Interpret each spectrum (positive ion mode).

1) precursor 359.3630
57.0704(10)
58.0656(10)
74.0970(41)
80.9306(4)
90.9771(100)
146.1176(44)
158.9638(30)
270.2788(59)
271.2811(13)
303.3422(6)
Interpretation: Low-mass fragments fit 146.1176 C7H16NO2+, 74.0970 C4H12N+, 58.0656 C3H8N+, 57.0704 C4H9+. No confident formula. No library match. Elutes at 315 s.

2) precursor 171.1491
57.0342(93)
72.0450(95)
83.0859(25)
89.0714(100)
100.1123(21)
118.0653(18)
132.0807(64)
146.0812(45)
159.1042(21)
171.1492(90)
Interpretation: C9H19N2O+; most likely C9H18N2O as [M+H]+. No structure assigned. Confidence 0.73. Elutes at 315 s.
Peak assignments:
- m/z 57.0342 C3H5O+
- m/z 72.0450 C3H6NO+
- m/z 83.0859 C6H11+
- m/z 89.0714 C3H9N2O+
- m/z 100.1123 C6H14N+
- m/z 171.1492 C9H19N2O+ (precursor)

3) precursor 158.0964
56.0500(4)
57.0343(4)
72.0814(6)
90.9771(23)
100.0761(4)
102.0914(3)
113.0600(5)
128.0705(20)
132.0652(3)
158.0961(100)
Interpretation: Low-mass fragments fit 56.0500 C3H6N+. No confident formula. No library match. Elutes at 316 s.

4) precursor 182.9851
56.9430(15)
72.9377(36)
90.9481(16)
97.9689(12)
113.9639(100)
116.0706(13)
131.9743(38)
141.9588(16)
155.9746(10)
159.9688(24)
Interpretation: Likely inorganic or metal-containing ion. Confidence 0.80. Elutes at 316 s.

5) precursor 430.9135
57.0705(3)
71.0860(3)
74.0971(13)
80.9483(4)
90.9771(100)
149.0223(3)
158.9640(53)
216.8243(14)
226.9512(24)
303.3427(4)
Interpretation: Likely salt cluster ion: C6H6O12Na7+. Confidence 0.84. Elutes at 317 s.

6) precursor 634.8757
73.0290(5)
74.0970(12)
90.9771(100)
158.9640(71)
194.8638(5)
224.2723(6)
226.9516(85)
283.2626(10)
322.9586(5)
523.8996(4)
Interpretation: Likely inorganic or metal-containing ion. Confidence 0.80. Elutes at 317 s.

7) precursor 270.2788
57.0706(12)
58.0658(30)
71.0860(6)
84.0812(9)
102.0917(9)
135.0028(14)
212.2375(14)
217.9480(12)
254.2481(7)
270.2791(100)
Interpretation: Tentative composition C17H36NO+. Confidence 0.79. Elutes at 319 s.
Peak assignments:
- m/z 57.0706 C4H9+
- m/z 58.0658 C3H8N+
- m/z 71.0860 C5H11+
- m/z 84.0812 C5H10N+
- m/z 102.0917 C5H12NO+
- m/z 212.2375 C14H30N+
- m/z 254.2481 C16H32NO+
- m/z 270.2791 C17H36NO+ (precursor)

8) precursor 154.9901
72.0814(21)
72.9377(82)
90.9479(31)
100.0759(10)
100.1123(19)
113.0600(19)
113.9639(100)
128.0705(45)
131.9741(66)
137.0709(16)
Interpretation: Likely inorganic or metal-containing ion. A better scan would help confirm this. Confidence 0.78. Elutes at 319 s.

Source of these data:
Acquired on: Q Exactive HF
This injection: run type: blank
Title: Tuebingen Forest Soil Meta-Metabolome
